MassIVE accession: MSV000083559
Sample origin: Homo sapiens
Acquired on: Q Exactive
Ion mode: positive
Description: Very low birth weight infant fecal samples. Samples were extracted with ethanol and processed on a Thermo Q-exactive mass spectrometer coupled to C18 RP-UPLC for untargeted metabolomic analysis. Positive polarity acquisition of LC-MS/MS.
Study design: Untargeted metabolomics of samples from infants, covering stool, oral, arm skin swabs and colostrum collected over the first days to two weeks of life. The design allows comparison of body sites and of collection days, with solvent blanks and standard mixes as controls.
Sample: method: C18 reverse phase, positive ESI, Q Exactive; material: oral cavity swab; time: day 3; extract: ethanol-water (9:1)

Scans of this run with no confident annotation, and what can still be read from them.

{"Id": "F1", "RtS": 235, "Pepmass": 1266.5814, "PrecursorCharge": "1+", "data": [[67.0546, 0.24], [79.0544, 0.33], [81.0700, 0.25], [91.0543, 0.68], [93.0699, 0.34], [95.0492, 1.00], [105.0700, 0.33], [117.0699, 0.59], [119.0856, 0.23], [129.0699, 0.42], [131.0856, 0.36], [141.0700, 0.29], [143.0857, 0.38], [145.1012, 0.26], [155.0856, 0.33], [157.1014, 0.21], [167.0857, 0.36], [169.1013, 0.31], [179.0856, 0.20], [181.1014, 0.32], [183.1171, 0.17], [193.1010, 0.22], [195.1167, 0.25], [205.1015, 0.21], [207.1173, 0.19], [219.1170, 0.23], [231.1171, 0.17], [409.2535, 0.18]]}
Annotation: Low-mass fragments fit 169.1013 C13H13+, 157.1014 C12H13+, 155.0856 C12H11+, 145.1012 C11H13+, 143.0857 C11H11+, 141.0700 C11H9+, 131.0856 C10H11+, 129.0699 C10H9+, 119.0856 C9H11+, 117.0699 C9H9+, 105.0700 C8H9+, 95.0492 C6H7O+, 93.0699 C7H9+, 91.0543 C7H7+, 81.0700 C6H9+, 79.0544 C6H7+, 67.0546 C5H7+. No confident formula. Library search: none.

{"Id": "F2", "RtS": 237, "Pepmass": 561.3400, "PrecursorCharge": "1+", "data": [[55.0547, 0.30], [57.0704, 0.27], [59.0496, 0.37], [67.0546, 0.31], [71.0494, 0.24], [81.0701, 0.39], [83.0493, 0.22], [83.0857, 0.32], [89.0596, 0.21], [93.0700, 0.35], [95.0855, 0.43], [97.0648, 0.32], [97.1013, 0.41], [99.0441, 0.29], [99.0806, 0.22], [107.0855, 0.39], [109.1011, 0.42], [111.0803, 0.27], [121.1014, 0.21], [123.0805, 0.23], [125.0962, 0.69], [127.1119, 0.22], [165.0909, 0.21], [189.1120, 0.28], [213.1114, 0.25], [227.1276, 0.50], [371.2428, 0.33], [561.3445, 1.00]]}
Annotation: Low-mass fragments fit 127.1119 C8H15O+, 125.0962 C8H13O+, 121.1014 C9H13+, 109.1011 C8H13+, 107.0855 C8H11+, 99.0806 C6H11O+, 99.0441 C5H7O2+, 97.1013 C7H13+, 97.0648 C6H9O+, 95.0855 C7H11+, 93.0700 C7H9+, 89.0596 C4H9O2+, 83.0857 C6H11+, 83.0493 C5H7O+, 81.0701 C6H9+, 71.0494 C4H7O+, 67.0546 C5H7+, 59.0496 C3H7O+, 57.0704 C4H9+, 55.0547 C4H7+. Ranked ion formulas (unconfirmed): C32H49O8+ (score 0.27, explains 100%). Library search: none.

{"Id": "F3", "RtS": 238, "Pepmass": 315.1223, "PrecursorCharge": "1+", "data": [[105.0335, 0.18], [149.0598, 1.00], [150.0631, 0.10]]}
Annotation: [M+H]+ of C18H18O5, probably Diethylene glycol dibenzoate, O=C(OCCOCCOC(=O)c1ccccc1)c1ccccc1. Confidence 0.84.
Peak assignments: 105.0335: C7H5O+ benzoyl; 149.0598: C9H9O2+ (loss of C9H10O3)
Chance of each structure for C18H18O5 [M+H]+: Diethylene glycol dibenzoate, O=C(OCCOCCOC(=O)c1ccccc1)c1ccccc1, p=0.84; other, p=0.16

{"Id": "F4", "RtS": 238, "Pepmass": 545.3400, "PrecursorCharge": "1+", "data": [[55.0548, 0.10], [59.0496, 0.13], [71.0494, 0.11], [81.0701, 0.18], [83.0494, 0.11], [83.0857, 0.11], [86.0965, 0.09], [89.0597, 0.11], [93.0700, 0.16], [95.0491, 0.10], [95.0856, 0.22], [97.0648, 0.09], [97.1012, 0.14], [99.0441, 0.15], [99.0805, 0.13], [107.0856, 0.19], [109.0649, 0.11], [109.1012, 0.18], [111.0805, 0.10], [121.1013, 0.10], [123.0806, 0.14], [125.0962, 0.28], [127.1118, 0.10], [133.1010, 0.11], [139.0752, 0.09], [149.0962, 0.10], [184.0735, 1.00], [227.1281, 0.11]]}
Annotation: Tentatively the lipid LPC 20:4 (C28H50NO7P, [M+H]+). The selected precursor is its M+1 isotope peak. Confidence 0.70.

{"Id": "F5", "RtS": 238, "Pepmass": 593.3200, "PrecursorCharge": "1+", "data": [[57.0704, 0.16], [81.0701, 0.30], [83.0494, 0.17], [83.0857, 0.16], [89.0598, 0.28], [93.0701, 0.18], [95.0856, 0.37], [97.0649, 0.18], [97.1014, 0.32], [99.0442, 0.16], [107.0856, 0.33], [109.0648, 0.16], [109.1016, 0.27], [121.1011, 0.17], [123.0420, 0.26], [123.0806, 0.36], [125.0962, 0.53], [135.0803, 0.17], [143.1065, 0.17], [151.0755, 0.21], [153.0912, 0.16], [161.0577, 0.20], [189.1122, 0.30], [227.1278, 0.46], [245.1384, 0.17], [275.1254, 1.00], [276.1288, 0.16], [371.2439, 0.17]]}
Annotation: Low-mass fragments fit 125.0962 C8H13O+, 121.1011 C9H13+, 109.1016 C8H13+, 109.0648 C7H9O+, 107.0856 C8H11+, 99.0442 C5H7O2+, 97.1014 C7H13+, 97.0649 C6H9O+, 95.0856 C7H11+, 93.0701 C7H9+, 89.0598 C4H9O2+, 83.0857 C6H11+, 83.0494 C5H7O+, 81.0701 C6H9+, 57.0704 C4H9+. No confident formula. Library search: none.

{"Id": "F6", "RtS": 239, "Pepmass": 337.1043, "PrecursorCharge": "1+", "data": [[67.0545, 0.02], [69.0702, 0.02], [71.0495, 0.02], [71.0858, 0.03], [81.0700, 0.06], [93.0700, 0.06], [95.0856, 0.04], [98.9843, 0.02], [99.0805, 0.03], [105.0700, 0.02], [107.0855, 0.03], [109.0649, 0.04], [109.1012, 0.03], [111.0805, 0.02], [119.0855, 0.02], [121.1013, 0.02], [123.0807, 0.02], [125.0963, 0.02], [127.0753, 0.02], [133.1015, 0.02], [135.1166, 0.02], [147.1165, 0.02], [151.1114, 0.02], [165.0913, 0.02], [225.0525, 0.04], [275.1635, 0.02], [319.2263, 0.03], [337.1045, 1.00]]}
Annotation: Ion C18H18NaO5+, likely [M+Na]+ of C18H18O5; structure open. Confidence 0.88.
Peak assignments: 67.0545: C5H7+; 69.0702: C5H9+; 71.0495: C4H7O+; 71.0858: C5H11+; 81.0700: C6H9+; 93.0700: C7H9+; 95.0856: C7H11+; 99.0805: C6H11O+; 105.0700: C8H9+; 107.0855: C8H11+; 109.0649: C7H9O+; 109.1012: C8H13+; 111.0805: C7H11O+; 119.0855: C9H11+; 121.1013: C9H13+; 125.0963: C8H13O+; 127.0753: C7H11O2+; 133.1015: C10H13+; 135.1166: C10H15+; 147.1165: C11H15+ (loss of C7H3NaO5); 151.1114: C10H15O+ (loss of C8H3NaO4); 165.0913: C10H13O2+ (loss of C8H5NaO3); 225.0525: C12H10NaO3+ (loss of C6H8O2); 337.1045: C18H18NaO5+ precursor

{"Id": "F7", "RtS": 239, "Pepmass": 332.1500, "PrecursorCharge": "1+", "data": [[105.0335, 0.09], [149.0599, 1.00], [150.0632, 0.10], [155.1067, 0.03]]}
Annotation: [M+NH4]+ of C18H18O5; best candidate, uncertain: Diethylene glycol dibenzoate, O=C(OCCOCCOC(=O)c1ccccc1)c1ccccc1. Confidence 0.70.
Peak assignments: 105.0335: C7H5O+; 149.0599: C9H9O2+ (loss of C9H13NO3)
Chance of each structure for C18H18O5 [M+NH4]+: Diethylene glycol dibenzoate, O=C(OCCOCCOC(=O)c1ccccc1)c1ccccc1, p=0.70; other, p=0.30

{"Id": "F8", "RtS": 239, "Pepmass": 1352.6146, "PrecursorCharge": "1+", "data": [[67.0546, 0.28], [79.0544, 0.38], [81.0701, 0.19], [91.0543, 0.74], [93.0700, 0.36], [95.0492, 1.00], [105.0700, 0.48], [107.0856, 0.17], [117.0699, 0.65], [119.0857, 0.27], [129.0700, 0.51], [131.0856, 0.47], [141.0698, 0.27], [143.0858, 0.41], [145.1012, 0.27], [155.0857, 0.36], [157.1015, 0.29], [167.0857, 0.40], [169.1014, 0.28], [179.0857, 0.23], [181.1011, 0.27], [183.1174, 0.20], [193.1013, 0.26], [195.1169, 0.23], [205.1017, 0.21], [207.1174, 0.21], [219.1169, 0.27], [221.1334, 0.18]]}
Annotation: Low-mass fragments fit 169.1014 C13H13+, 157.1015 C12H13+, 155.0857 C12H11+, 145.1012 C11H13+, 143.0858 C11H11+, 141.0698 C11H9+, 131.0856 C10H11+, 129.0700 C10H9+, 119.0857 C9H11+, 117.0699 C9H9+, 107.0856 C8H11+, 105.0700 C8H9+, 95.0492 C6H7O+, 93.0700 C7H9+, 91.0543 C7H7+, 81.0701 C6H9+, 79.0544 C6H7+, 67.0546 C5H7+. No confident formula. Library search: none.

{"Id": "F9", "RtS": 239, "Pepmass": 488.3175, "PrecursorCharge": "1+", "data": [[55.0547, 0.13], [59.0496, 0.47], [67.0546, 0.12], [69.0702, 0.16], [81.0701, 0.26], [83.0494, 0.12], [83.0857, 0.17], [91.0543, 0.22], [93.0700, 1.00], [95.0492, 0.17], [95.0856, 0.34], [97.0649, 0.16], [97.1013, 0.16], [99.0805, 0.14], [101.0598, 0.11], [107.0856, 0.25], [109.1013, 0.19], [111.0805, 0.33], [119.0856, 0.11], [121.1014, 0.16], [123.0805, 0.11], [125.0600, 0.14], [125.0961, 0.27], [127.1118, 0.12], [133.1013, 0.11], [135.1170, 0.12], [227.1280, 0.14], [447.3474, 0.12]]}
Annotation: Low-mass fragments fit 135.1170 C10H15+, 133.1013 C10H13+, 127.1118 C8H15O+, 125.0961 C8H13O+, 125.0600 C7H9O2+, 121.1014 C9H13+, 119.0856 C9H11+, 111.0805 C7H11O+, 109.1013 C8H13+, 107.0856 C8H11+, 101.0598 C5H9O2+, 99.0805 C6H11O+, 97.1013 C7H13+, 97.0649 C6H9O+, 95.0856 C7H11+, 95.0492 C6H7O+, 93.0700 C7H9+, 91.0543 C7H7+, 83.0857 C6H11+, 83.0494 C5H7O+, 81.0701 C6H9+, 69.0702 C5H9+, 67.0546 C5H7+, 59.0496 C3H7O+, 55.0547 C4H7+. Ranked ion formulas (unconfirmed): C32H42NO3+ (score 0.12, explains 96%). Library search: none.

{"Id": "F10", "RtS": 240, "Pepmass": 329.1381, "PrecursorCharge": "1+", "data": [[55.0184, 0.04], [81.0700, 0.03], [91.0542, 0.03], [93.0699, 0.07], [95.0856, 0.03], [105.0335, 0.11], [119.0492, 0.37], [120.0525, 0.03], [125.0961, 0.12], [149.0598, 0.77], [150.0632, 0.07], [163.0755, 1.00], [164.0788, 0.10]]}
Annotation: [M+H]+ of C19H20O5; best candidate, uncertain: 2-(2-benzoyloxyethoxy)ethyl 4-methylbenzoate, Cc1ccc(C(=O)OCCOCCOC(=O)c2ccccc2)cc1. Confidence 0.60.
Peak assignments: 93.0699: C7H9+; 105.0335: C7H5O+; 119.0492: C8H7O+; 125.0961: C8H13O+; 149.0598: C9H9O2+ (loss of C10H12O3); 163.0755: C10H11O2+ (loss of C9H10O3)
Chance of each structure for C19H20O5 [M+H]+: 2-(2-benzoyloxyethoxy)ethyl 4-methylbenzoate, Cc1ccc(C(=O)OCCOCCOC(=O)c2ccccc2)cc1, p=0.60; other, p=0.40

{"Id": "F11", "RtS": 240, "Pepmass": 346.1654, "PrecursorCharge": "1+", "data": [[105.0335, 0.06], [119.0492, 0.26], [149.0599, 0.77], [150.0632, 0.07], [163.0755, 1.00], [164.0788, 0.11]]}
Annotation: [M+NH4]+ of C19H20O5; a weak lead is 2-(2-benzoyloxyethoxy)ethyl 4-methylbenzoate, Cc1ccc(C(=O)OCCOCCOC(=O)c2ccccc2)cc1 or something close to it. Confidence 0.51.
Peak assignments: 105.0335: C7H5O+; 119.0492: C8H7O+; 149.0599: C9H9O2+ (loss of C10H15NO3); 163.0755: C10H11O2+ (loss of C9H13NO3)
Chance of each structure for C19H20O5 [M+NH4]+: 2-(2-benzoyloxyethoxy)ethyl 4-methylbenzoate, Cc1ccc(C(=O)OCCOCCOC(=O)c2ccccc2)cc1, p=0.39; Cc1cccc(C(=O)OCCOCCOC(=O)c2ccccc2)c1 (in silico), p=0.04; other, p=0.57

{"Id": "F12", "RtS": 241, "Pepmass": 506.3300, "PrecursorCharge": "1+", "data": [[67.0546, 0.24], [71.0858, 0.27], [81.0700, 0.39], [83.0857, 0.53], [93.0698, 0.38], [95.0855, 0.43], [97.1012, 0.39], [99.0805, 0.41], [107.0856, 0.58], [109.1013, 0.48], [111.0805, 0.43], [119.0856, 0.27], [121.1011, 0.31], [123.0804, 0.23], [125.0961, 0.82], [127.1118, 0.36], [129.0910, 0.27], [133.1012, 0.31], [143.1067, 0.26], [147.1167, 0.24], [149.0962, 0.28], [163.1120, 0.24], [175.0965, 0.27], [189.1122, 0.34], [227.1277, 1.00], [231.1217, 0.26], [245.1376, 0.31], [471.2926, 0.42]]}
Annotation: Ion C25H48NO9+, likely [M+NH4]+ of C25H44O9; structure open. Confidence 0.71.
Peak assignments: 67.0546: C5H7+; 71.0858: C5H11+; 81.0700: C6H9+; 83.0857: C6H11+; 93.0698: C7H9+; 95.0855: C7H11+; 97.1012: C7H13+; 99.0805: C6H11O+; 107.0856: C8H11+; 109.1013: C8H13+; 111.0805: C7H11O+; 119.0856: C9H11+; 121.1011: C9H13+; 125.0961: C8H13O+; 127.1118: C8H15O+; 129.0910: C7H13O2+; 133.1012: C10H13+; 143.1067: C8H15O2+; 147.1167: C11H15+; 149.0962: C10H13O+; 163.1120: C11H15O+; 175.0965: C8H15O4+; 189.1122: C9H17O4+; 227.1277: C12H19O4+; 231.1217: C11H19O5+; 245.1376: C12H21O5+

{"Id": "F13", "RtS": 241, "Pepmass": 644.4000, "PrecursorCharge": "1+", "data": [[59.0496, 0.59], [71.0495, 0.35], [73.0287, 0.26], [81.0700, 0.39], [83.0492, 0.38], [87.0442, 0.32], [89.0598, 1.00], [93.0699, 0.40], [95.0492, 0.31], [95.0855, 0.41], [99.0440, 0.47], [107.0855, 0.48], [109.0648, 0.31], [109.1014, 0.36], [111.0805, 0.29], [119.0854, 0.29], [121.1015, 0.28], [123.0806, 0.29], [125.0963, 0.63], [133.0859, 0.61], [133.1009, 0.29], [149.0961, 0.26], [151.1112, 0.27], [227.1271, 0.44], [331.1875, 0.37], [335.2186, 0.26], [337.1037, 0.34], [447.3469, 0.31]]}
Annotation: Tentative composition C33H58NO11+. Another ion of the same compound would help confirm this. Confidence 0.55.
Peak assignments: 59.0496: C3H7O+; 71.0495: C4H7O+; 73.0287: C3H5O2+; 81.0700: C6H9+; 83.0492: C5H7O+; 87.0442: C4H7O2+; 89.0598: C4H9O2+; 93.0699: C7H9+; 95.0492: C6H7O+; 95.0855: C7H11+; 99.0440: C5H7O2+; 107.0855: C8H11+; 109.0648: C7H9O+; 109.1014: C8H13+; 111.0805: C7H11O+; 119.0854: C9H11+; 121.1015: C9H13+; 125.0963: C8H13O+; 133.0859: C6H13O3+; 133.1009: C10H13+; 149.0961: C10H13O+; 151.1112: C10H15O+; 227.1271: C12H19O4+; 447.3469: C28H47O4+ (loss of C5H11NO7)

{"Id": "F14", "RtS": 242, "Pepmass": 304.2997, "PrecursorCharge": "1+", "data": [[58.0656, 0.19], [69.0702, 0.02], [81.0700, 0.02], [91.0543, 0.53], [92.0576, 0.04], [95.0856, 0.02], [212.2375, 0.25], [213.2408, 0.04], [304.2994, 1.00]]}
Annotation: [M]+ of C21H38N; a weak lead is Benzododecinium, CCCCCCCCCCCC[N+](C)(C)Cc1ccccc1 or something close to it. Confidence 0.52.
Peak assignments: 58.0656: C3H8N+; 81.0700: C6H9+; 91.0543: C7H7+; 212.2375: C14H30N+ (loss of C7H8); 304.2994: C21H38N+ precursor
Chance of each structure for C21H38N [M]+: Benzododecinium, CCCCCCCCCCCC[N+](C)(C)Cc1ccccc1, p=0.52; other, p=0.48

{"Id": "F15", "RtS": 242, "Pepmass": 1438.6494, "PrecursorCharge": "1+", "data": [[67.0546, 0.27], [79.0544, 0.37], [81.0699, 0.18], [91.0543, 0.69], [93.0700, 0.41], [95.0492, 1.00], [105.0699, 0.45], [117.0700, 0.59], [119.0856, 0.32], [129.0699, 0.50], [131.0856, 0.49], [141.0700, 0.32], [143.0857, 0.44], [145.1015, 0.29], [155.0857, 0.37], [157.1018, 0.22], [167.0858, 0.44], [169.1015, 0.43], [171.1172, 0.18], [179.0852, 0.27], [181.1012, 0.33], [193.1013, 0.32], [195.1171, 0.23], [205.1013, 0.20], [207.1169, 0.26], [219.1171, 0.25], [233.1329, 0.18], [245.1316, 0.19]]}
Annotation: Low-mass fragments fit 171.1172 C13H15+, 169.1015 C13H13+, 157.1018 C12H13+, 155.0857 C12H11+, 145.1015 C11H13+, 143.0857 C11H11+, 141.0700 C11H9+, 131.0856 C10H11+, 129.0699 C10H9+, 119.0856 C9H11+, 117.0700 C9H9+, 105.0699 C8H9+, 95.0492 C6H7O+, 93.0700 C7H9+, 91.0543 C7H7+, 81.0699 C6H9+, 79.0544 C6H7+, 67.0546 C5H7+. No confident formula. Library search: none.

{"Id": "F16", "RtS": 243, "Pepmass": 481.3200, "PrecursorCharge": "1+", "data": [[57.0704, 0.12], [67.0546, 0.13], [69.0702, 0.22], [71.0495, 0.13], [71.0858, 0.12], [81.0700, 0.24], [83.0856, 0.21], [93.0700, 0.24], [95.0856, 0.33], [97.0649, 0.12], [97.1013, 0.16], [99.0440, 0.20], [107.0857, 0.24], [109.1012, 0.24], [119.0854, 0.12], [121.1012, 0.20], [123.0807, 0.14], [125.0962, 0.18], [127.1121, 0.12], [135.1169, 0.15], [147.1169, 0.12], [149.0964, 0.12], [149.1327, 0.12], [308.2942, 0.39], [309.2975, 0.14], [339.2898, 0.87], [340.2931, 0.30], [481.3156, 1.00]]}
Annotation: Low-mass fragments fit 149.1327 C11H17+, 149.0964 C10H13O+, 147.1169 C11H15+, 135.1169 C10H15+, 127.1121 C8H15O+, 125.0962 C8H13O+, 121.1012 C9H13+, 119.0854 C9H11+, 109.1012 C8H13+, 107.0857 C8H11+, 97.1013 C7H13+, 97.0649 C6H9O+, 95.0856 C7H11+, 93.0700 C7H9+, 83.0856 C6H11+, 81.0700 C6H9+, 71.0858 C5H11+, 71.0495 C4H7O+, 69.0702 C5H9+, 67.0546 C5H7+, 57.0704 C4H9+. Ranked ion formulas (unconfirmed): C25H45N4O3S+ (score 0.09, explains 90%). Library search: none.

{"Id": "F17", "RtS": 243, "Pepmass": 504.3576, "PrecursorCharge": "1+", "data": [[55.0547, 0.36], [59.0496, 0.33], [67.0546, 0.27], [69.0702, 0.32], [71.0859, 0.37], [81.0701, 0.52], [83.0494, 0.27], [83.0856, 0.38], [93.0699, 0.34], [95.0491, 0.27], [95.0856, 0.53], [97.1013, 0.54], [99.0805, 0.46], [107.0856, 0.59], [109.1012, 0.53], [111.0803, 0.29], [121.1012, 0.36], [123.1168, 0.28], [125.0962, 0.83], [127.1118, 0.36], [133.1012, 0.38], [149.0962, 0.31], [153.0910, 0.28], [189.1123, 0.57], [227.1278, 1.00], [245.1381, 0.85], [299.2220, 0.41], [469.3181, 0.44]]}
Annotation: Low-mass fragments fit 149.0962 C10H13O+, 133.1012 C10H13+, 127.1118 C8H15O+, 125.0962 C8H13O+, 123.1168 C9H15+, 121.1012 C9H13+, 109.1012 C8H13+, 107.0856 C8H11+, 99.0805 C6H11O+, 97.1013 C7H13+, 95.0856 C7H11+, 93.0699 C7H9+, 83.0856 C6H11+, 83.0494 C5H7O+, 81.0701 C6H9+, 71.0859 C5H11+, 69.0702 C5H9+, 67.0546 C5H7+, 59.0496 C3H7O+, 55.0547 C4H7+. No confident formula. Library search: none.

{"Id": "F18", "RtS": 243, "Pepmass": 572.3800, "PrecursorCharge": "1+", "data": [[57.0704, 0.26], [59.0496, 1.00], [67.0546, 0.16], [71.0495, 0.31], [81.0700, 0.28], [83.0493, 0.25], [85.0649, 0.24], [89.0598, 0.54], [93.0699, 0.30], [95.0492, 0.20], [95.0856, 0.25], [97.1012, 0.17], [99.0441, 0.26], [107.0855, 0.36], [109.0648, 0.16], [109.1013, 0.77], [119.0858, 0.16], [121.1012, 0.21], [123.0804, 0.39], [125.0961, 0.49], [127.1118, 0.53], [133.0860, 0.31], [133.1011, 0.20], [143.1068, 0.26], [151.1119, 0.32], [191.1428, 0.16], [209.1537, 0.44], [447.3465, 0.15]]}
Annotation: Tentative composition C30H54NO9+. Another ion of the same compound would help confirm this. Confidence 0.67.
Peak assignments: 57.0704: C4H9+; 59.0496: C3H7O+; 67.0546: C5H7+; 71.0495: C4H7O+; 81.0700: C6H9+; 83.0493: C5H7O+; 85.0649: C5H9O+; 89.0598: C4H9O2+; 93.0699: C7H9+; 95.0492: C6H7O+; 95.0856: C7H11+; 97.1012: C7H13+; 99.0441: C5H7O2+; 107.0855: C8H11+; 109.0648: C7H9O+; 109.1013: C8H13+; 119.0858: C9H11+; 121.1012: C9H13+; 125.0961: C8H13O+; 127.1118: C8H15O+; 133.0860: C6H13O3+; 133.1011: C10H13+; 143.1068: C8H15O2+; 151.1119: C10H15O+; 191.1428: C13H19O+; 209.1537: C13H21O2+; 447.3465: C28H47O4+ (loss of C2H7NO5)

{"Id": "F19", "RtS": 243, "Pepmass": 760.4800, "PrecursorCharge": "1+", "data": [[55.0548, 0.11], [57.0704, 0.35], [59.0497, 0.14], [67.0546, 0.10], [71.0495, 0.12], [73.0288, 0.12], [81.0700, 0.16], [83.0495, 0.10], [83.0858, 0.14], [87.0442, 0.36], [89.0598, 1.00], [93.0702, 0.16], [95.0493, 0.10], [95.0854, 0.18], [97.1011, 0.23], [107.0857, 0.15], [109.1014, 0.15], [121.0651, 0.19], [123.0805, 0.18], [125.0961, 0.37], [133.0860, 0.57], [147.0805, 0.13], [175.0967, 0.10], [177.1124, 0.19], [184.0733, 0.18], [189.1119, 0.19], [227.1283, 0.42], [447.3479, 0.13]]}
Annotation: Tentative composition C39H70NO13+. Another ion of the same compound would help confirm this. Confidence 0.73.
Peak assignments: 55.0548: C4H7+; 57.0704: C4H9+; 59.0497: C3H7O+; 67.0546: C5H7+; 71.0495: C4H7O+; 73.0288: C3H5O2+; 81.0700: C6H9+; 83.0495: C5H7O+; 83.0858: C6H11+; 87.0442: C4H7O2+; 89.0598: C4H9O2+; 93.0702: C7H9+; 95.0493: C6H7O+; 95.0854: C7H11+; 97.1011: C7H13+; 107.0857: C8H11+; 109.1014: C8H13+; 121.0651: C8H9O+; 125.0961: C8H13O+; 133.0860: C6H13O3+; 147.0805: C10H11O+; 175.0967: C8H15O4+; 177.1124: C8H17O4+; 184.0733: C9H12O4+•; 189.1119: C9H17O4+; 227.1283: C12H19O4+; 447.3479: C28H47O4+
